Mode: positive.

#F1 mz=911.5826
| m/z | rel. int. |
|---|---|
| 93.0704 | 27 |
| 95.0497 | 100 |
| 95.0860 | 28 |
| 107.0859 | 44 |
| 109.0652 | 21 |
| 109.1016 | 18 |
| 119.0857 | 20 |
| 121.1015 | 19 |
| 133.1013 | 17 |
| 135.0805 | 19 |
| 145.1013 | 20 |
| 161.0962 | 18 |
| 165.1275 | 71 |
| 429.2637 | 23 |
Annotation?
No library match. Formula: undetermined. Small ions: 165.1275 C11H17O+, 161.0962 C11H13O+, 145.1013 C11H13+, 135.0805 C9H11O+, 133.1013 C10H13+, 121.1015 C9H13+, 119.0857 C9H11+, 109.1016 C8H13+, 109.0652 C7H9O+, 107.0859 C8H11+, 95.0860 C7H11+, 95.0497 C6H7O+, 93.0704 C7H9+. Elutes at 12.6 min.

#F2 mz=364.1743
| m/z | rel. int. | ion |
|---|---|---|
| 112.0397 | 12 | C5H6NO2+ |
| 135.0807 | 19 | C9H11O+ |
| 138.0187 | 19 | C6H4NO3+ |
| 138.0482 | 13 |  |
| 154.0500 | 13 | C7H8NO3+ |
| 170.0453 | 11 | C7H8NO4+ |
| 191.1066 | 18 | C12H15O2+ |
| 208.0969 | 10 | C11H14NO3+ |
| 226.1080 | 14 | C11H16NO4+ |
| 232.0972 | 14 | C13H14NO3+ |
| 242.1027 | 13 | C11H16NO5+ |
| 248.1280 | 11 | C14H18NO3+ |
| 318.1704 | 33 | C18H24NO4+ loss of CH2O2 |
| 364.1750 | 100 | C19H26NO6+ (precursor) |
Identity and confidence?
Ion formula probably C19H26NO6+. This scan alone may not settle the call. Confidence 0.84. Elutes at 12.6 min.

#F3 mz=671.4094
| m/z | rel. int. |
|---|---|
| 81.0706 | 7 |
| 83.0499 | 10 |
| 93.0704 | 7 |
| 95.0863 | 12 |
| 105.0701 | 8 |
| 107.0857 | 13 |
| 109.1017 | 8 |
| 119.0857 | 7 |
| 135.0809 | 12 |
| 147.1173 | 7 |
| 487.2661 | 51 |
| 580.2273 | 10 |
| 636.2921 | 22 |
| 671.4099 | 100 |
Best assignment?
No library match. Formula: undetermined. Small ions: 147.1173 C11H15+, 135.0809 C9H11O+, 119.0857 C9H11+, 109.1017 C8H13+, 107.0857 C8H11+, 105.0701 C8H9+, 93.0704 C7H9+, 81.0706 C6H9+. Elutes at 12.8 min.

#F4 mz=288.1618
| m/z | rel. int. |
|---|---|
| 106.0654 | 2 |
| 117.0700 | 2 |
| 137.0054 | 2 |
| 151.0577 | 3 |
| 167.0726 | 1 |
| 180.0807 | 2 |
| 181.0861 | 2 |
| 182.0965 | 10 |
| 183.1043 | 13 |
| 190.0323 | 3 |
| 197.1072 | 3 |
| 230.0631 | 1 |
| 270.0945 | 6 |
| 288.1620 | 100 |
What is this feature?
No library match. Formula: undetermined. Elutes at 12.9 min.

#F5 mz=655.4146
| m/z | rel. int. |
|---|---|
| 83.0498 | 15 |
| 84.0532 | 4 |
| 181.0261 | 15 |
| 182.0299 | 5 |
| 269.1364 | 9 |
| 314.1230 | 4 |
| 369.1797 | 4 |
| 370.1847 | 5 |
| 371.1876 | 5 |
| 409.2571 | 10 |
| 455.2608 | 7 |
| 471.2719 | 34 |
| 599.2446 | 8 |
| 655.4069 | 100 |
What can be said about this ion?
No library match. Formula: undetermined. Small ions: 83.0498 C5H7O+. Elutes at 13.1 min.

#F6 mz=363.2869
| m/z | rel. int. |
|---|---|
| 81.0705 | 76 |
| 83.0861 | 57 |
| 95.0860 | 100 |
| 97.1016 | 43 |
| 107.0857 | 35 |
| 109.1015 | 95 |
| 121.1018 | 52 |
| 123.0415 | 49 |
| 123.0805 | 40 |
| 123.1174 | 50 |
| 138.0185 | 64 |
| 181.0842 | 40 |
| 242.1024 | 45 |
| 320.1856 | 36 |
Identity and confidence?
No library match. Ranked ion formulas (unconfirmed): C21H40NaO3+ (score 0.10, explains 73%). Small ions: 138.0185 C6H4NO3+, 123.1174 C9H15+, 123.0805 C8H11O+, 121.1018 C9H13+, 109.1015 C8H13+, 107.0857 C8H11+, 97.1016 C7H13+, 95.0860 C7H11+, 83.0861 C6H11+, 81.0705 C6H9+. Elutes at 13.3 min.

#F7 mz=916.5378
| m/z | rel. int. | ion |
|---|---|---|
| 196.0578 | 19 | C7H11NNaO4+ |
| 378.1885 | 58 |  |
| 392.2045 | 21 | C19H31NNaO6+ |
| 500.3874 | 3 |  |
| 515.2960 | 26 |  |
| 529.3135 | 100 | C29H46NaO7+ |
| 611.0499 | 4 |  |
| 726.6785 | 3 |  |
| 916.5402 | 64 | C48H79NNaO14+ (precursor) |
What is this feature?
Ion formula probably C48H79NNaO14+. Confidence 0.65. Elutes at 13.3 min.

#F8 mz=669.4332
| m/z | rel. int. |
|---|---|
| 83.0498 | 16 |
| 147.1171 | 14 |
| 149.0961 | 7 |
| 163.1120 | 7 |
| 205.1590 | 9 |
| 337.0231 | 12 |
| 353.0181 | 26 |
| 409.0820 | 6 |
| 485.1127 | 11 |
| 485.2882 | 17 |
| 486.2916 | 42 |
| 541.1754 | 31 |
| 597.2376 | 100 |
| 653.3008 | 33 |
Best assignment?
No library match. Formula: undetermined. Small ions: 163.1120 C11H15O+, 149.0961 C10H13O+, 147.1171 C11H15+, 83.0498 C5H7O+. Elutes at 13.4 min.

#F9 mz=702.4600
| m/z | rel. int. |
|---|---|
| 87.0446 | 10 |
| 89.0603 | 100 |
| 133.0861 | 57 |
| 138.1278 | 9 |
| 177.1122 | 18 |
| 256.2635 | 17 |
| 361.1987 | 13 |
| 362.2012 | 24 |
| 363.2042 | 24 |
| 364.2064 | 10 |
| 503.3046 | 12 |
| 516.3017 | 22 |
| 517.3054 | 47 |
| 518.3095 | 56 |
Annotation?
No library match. Formula: undetermined. Small ions: 138.1278 C9H16N+, 133.0861 C6H13O3+, 89.0603 C4H9O2+, 87.0446 C4H7O2+. Elutes at 13.4 min.

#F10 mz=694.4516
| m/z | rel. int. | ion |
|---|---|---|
| 79.0548 | 32 | C6H7+ |
| 81.0705 | 19 | C6H9+ |
| 91.0547 | 18 | C7H7+ |
| 93.0704 | 39 | C7H9+ |
| 107.0859 | 22 | C8H11+ |
| 119.0857 | 21 | C9H11+ |
| 121.1014 | 100 | C9H13+ |
| 131.0856 | 35 | C10H11+ |
| 149.0961 | 25 | C10H13O+ |
| 163.1118 | 42 | C11H15O+ |
| 199.1328 | 28 | C11H19O3+ |
| 321.2059 | 49 |  |
| 339.2165 | 55 |  |
| 694.4524 | 63 | C38H64NO10+ (precursor) |
What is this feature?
Ion formula probably C38H64NO10+. Confidence 0.77. Elutes at 13.4 min.

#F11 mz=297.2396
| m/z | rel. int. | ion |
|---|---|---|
| 71.0864 | 4 | C5H11+ |
| 81.0707 | 9 | C6H9+ |
| 83.0863 | 5 | C6H11+ |
| 93.0706 | 3 | C7H9+ |
| 95.0862 | 13 | C7H11+ |
| 97.0655 | 4 | C6H9O+ |
| 97.1017 | 4 | C7H13+ |
| 107.0865 | 4 | C8H11+ |
| 109.1018 | 9 | C8H13+ |
| 121.1021 | 5 | C9H13+ |
| 123.1174 | 4 | C9H15+ |
| 137.1339 | 3 | C10H17+ |
| 149.1334 | 4 | C11H17+ |
| 297.2415 | 100 | C16H34NaO3+ (precursor) |
Annotation?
Ion formula probably C16H34NaO3+. Confidence 0.54. Elutes at 13.5 min.

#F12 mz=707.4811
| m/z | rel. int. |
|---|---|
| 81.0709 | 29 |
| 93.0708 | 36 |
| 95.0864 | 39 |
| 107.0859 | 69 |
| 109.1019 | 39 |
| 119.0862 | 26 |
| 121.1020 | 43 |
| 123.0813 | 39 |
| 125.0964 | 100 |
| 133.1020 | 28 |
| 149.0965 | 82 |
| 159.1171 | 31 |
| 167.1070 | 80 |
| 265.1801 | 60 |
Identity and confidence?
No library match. Formula: undetermined. Small ions: 159.1171 C12H15+, 149.0965 C10H13O+, 133.1020 C10H13+, 125.0964 C8H13O+, 123.0813 C8H11O+, 121.1020 C9H13+, 119.0862 C9H11+, 109.1019 C8H13+, 107.0859 C8H11+. Elutes at 13.7 min.

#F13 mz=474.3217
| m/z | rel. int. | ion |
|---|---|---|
| 81.0705 | 17 | C6H9+ |
| 83.0861 | 9 | C6H11+ |
| 95.0862 | 21 | C7H11+ |
| 109.1015 | 19 | C8H13+ |
| 121.1015 | 7 | C9H13+ |
| 123.0808 | 13 | C8H11O+ |
| 123.1170 | 7 | C9H15+ |
| 141.0908 | 21 | C8H13O2+ |
| 151.1483 | 9 | C11H19+ |
| 196.1459 | 7 |  |
| 197.1538 | 100 | C12H21O2+ |
| 261.1490 | 45 | C16H21O3+ |
| 262.1566 | 7 |  |
| 373.2380 | 16 | C23H33O4+ |
Identity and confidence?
Ion formula probably C28H44NO5+. Confidence 0.63. Elutes at 13.8 min.

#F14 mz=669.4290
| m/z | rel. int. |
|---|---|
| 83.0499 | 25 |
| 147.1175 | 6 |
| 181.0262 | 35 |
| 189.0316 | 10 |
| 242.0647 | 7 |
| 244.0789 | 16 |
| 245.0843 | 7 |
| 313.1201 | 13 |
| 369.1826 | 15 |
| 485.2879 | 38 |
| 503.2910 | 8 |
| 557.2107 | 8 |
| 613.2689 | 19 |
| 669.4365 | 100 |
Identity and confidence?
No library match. Formula: undetermined. Small ions: 147.1175 C11H15+, 83.0499 C5H7O+. Elutes at 13.9 min.

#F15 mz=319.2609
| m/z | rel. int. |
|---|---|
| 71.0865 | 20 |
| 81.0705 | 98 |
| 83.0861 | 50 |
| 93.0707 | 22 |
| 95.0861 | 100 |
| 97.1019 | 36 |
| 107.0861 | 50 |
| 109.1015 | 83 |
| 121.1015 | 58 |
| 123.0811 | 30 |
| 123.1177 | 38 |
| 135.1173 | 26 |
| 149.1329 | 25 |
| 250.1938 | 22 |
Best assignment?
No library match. Ranked ion formulas (unconfirmed): C19H36NaO2+ (score 0.09, explains 80%). Small ions: 109.1015 C8H13+, 107.0861 C8H11+, 97.1019 C7H13+, 95.0861 C7H11+, 83.0861 C6H11+, 81.0705 C6H9+. Elutes at 13.9 min.

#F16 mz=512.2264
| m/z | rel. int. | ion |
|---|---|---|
| 81.0706 | 20 | C6H9+ |
| 83.0862 | 6 | C6H11+ |
| 95.0860 | 12 | C7H11+ |
| 109.1017 | 8 | C8H13+ |
| 119.0493 | 23 | C8H7O+ |
| 120.0528 | 7 |  |
| 123.1169 | 6 | C9H15+ |
| 233.1545 | 13 | C15H21O2+ |
| 256.2634 | 18 |  |
| 283.2627 | 20 |  |
| 285.1459 | 16 |  |
| 480.1964 | 6 |  |
| 494.4929 | 8 |  |
| 512.2254 | 100 | C26H35NNaO8+ (precursor) |
What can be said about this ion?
Ion formula probably C26H35NNaO8+. This scan alone may not settle the call. Confidence 0.83. Elutes at 13.9 min.

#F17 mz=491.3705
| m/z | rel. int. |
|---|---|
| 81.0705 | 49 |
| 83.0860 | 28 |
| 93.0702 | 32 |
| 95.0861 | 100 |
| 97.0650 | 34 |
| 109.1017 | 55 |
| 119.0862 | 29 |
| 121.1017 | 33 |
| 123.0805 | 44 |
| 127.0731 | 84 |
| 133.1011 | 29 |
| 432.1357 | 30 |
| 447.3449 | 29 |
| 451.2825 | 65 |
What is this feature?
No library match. Formula: undetermined. Small ions: 133.1011 C10H13+, 123.0805 C8H11O+, 121.1017 C9H13+, 119.0862 C9H11+, 109.1017 C8H13+, 97.0650 C6H9O+, 95.0861 C7H11+, 93.0702 C7H9+, 83.0860 C6H11+, 81.0705 C6H9+. Elutes at 13.9 min.

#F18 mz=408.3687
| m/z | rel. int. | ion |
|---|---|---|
| 71.0862 | 15 | C5H11+ |
| 83.0862 | 3 |  |
| 85.1018 | 17 | C6H13+ |
| 89.0603 | 100 |  |
| 93.0705 | 3 |  |
| 107.0707 | 8 | C4H11O3+ |
| 133.0861 | 37 |  |
| 151.0965 | 6 | C6H15O4+ |
| 177.1122 | 11 |  |
| 195.1228 | 60 | C8H19O5+ |
| 229.2172 | 5 |  |
| 335.2792 | 73 | C18H39O5+ loss of C4H11N |
| 408.3647 | 4 | C22H50NO5+ (precursor) |
Identity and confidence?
[M+NH4]+ of C22H46O5; a weak lead is 2-[2-[2-(2-tetradecoxyethoxy)ethoxy]ethoxy]ethanol, CCCCCCCCCCCCCCOCCOCCOCCOCCO or something close to it. Confidence 0.61. Elutes at 14.0 min.
Candidates for C22H46O5 [M+NH4]+, with the chance of each: 61% 2-[2-[2-(2-tetradecoxyethoxy)ethoxy]ethoxy]ethanol, CCCCCCCCCCCCCCOCCOCCOCCOCCO | 39% none of these

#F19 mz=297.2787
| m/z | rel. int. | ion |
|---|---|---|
| 81.0705 | 80 | C6H9+ |
| 83.0861 | 87 | C6H11+ |
| 93.0704 | 55 | C7H9+ |
| 95.0860 | 90 | C7H11+ |
| 97.0653 | 35 | C6H9O+ |
| 97.1017 | 82 | C7H13+ |
| 107.0859 | 54 | C8H11+ |
| 109.1016 | 50 | C8H13+ |
| 111.1172 | 35 | C8H15+ |
| 121.1014 | 70 | C9H13+ |
| 135.1169 | 79 | C10H15+ |
| 149.1326 | 53 | C11H17+ |
| 247.2420 | 100 | C18H31+ loss of CH6O2 |
| 265.2525 | 67 | C18H33O+ loss of CH4O |
What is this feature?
C19H37O2+; most likely C19H36O2 as [M+H]+. No structure assigned. Likely class: Fatty Acyls. Confidence 0.84. Elutes at 14.0 min.

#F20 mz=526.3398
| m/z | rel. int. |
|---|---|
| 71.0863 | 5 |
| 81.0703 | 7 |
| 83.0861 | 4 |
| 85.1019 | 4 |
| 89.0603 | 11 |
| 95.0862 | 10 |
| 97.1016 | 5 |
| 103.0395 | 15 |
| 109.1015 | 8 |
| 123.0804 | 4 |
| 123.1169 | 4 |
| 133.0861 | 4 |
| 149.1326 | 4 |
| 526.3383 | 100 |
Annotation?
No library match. Formula: undetermined. Small ions: 149.1326 C11H17+, 133.0861 C6H13O3+, 123.1169 C9H15+, 123.0804 C8H11O+, 109.1015 C8H13+, 103.0395 C4H7O3+, 97.1016 C7H13+, 95.0862 C7H11+, 89.0603 C4H9O2+, 85.1019 C6H13+, 83.0861 C6H11+, 81.0703 C6H9+. Elutes at 14.1 min.

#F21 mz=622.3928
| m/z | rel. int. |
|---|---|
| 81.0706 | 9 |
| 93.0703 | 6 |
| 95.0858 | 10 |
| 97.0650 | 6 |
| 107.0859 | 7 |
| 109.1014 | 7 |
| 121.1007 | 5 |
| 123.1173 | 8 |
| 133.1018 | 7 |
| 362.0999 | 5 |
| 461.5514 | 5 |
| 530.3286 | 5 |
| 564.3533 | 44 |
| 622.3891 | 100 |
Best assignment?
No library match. Formula: undetermined. Small ions: 133.1018 C10H13+, 123.1173 C9H15+, 109.1014 C8H13+, 107.0859 C8H11+, 97.0650 C6H9O+, 95.0858 C7H11+, 93.0703 C7H9+, 81.0706 C6H9+. Elutes at 14.1 min.

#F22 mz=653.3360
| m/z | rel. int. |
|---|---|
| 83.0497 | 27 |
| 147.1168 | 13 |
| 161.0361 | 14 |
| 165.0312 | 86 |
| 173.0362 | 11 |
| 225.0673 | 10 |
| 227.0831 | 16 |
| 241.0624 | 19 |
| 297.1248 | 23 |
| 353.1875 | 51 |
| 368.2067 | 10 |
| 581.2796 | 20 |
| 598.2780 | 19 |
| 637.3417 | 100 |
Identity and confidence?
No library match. Formula: undetermined. Small ions: 83.0497 C5H7O+. Elutes at 14.1 min.

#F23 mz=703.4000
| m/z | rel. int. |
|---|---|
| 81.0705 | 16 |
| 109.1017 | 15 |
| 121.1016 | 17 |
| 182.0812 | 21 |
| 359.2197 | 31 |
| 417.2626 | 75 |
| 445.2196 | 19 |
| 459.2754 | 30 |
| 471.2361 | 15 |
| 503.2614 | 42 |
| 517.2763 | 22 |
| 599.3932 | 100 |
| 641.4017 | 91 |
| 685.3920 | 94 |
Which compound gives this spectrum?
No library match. Formula: undetermined. Precursor loses H2O to 685.3920. Small ions: 121.1016 C9H13+, 109.1017 C8H13+, 81.0705 C6H9+. Elutes at 14.1 min.

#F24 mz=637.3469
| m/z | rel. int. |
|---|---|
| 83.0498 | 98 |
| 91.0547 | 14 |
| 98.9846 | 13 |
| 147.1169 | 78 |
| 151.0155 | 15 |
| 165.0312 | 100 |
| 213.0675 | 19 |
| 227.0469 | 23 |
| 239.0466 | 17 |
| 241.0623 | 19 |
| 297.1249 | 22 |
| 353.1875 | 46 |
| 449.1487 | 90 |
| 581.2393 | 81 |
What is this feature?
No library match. Formula: undetermined. Small ions: 147.1169 C11H15+, 91.0547 C7H7+, 83.0498 C5H7O+. Elutes at 14.1 min.

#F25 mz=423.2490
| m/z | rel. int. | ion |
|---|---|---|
| 81.0705 | 25 | C6H9+ |
| 95.0860 | 45 | C7H11+ |
| 107.0496 | 30 | C7H7O+ |
| 107.0858 | 25 | C8H11+ |
| 109.1015 | 26 | C8H13+ |
| 123.0443 | 100 | C7H7O2+ |
| 123.0806 | 75 | C8H11O+ |
| 135.0442 | 37 | C8H7O2+ |
| 177.0910 | 39 | C11H13O2+ |
| 195.1019 | 35 | C11H15O3+ |
| 202.1075 | 38 | C9H16NO4+ |
| 208.1333 | 24 | C12H18NO2+ |
| 234.1492 | 18 | C14H20NO2+ |
| 378.1914 | 63 | C20H28NO6+ loss of C2H7N |
Annotation?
Ion formula probably C22H35N2O6+. Confidence 0.62. Elutes at 14.2 min.

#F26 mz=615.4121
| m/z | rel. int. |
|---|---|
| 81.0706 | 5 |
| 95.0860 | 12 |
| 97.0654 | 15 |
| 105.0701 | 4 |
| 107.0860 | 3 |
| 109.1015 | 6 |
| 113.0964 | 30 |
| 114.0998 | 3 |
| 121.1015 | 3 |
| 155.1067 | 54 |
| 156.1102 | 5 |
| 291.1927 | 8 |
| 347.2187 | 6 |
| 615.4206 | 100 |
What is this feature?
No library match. Formula: undetermined. Small ions: 155.1067 C9H15O2+, 113.0964 C7H13O+, 109.1015 C8H13+, 107.0860 C8H11+, 105.0701 C8H9+, 97.0654 C6H9O+, 95.0860 C7H11+. Elutes at 14.2 min.

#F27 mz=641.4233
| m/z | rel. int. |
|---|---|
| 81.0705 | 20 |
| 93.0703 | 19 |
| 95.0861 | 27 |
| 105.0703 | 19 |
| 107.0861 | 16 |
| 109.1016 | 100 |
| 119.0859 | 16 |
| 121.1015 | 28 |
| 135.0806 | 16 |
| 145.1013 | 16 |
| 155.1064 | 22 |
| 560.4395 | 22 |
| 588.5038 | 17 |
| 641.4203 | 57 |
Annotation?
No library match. Formula: undetermined. Small ions: 145.1013 C11H13+, 135.0806 C9H11O+, 121.1015 C9H13+, 119.0859 C9H11+, 109.1016 C8H13+, 107.0861 C8H11+, 105.0703 C8H9+, 95.0861 C7H11+, 93.0703 C7H9+, 81.0705 C6H9+. Elutes at 14.2 min.

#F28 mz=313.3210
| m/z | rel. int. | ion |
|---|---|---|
| 71.0862 | 13 | C5H11+ |
| 85.1018 | 6 | C6H13+ |
| 95.0860 | 1 |  |
| 130.1592 | 28 | C8H20N+ |
| 158.1904 | 24 | C10H24N+ |
| 313.3213 | 100 | C19H41N2O+ (precursor) |
Which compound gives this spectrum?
[M+H]+ of C19H40N2O; a weak lead is 1-decyl-3-octylurea, CCCCCCCCCCNC(=O)NCCCCCCCC or something close to it. Likely class: Organic carbonic acids and derivatives. Confidence 0.51. Elutes at 14.3 min.
Candidates for C19H40N2O [M+H]+, with the chance of each: 51% 1-decyl-3-octylurea, CCCCCCCCCCNC(=O)NCCCCCCCC | 49% none of these

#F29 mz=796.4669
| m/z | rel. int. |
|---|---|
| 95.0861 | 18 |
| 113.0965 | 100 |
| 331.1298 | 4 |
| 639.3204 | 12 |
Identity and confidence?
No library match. Formula: undetermined. Small ions: 113.0965 C7H13O+, 95.0861 C7H11+. Elutes at 14.4 min.

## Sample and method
Source given for the study: Streptomyces
Instrument: Q Exactive
Study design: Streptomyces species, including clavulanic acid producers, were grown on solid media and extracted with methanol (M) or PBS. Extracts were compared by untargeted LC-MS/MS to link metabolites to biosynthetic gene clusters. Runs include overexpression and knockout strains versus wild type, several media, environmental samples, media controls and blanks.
Extract: methanol
Project: Comparative genomics metabolomics analysis of Streptomyces species
MassIVE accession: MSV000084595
